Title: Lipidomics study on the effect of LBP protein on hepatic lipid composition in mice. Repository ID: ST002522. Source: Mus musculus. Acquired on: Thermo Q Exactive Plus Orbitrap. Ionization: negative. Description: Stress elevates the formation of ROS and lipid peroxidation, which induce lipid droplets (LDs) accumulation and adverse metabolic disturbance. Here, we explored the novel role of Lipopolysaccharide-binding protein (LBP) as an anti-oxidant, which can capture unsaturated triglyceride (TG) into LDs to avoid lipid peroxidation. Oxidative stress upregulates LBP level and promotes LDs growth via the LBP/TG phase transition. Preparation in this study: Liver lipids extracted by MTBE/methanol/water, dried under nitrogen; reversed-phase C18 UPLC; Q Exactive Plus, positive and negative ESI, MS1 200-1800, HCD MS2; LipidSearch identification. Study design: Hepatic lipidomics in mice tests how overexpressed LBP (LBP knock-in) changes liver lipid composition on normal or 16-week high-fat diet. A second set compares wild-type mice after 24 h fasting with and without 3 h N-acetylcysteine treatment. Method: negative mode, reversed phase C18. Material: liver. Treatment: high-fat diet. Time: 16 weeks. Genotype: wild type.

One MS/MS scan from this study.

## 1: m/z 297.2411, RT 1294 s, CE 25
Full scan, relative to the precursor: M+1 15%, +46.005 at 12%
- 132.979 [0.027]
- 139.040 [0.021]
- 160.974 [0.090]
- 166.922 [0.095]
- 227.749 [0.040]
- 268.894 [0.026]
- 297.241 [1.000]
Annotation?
Likely inorganic or metal-containing ion. This scan alone may not settle the call.
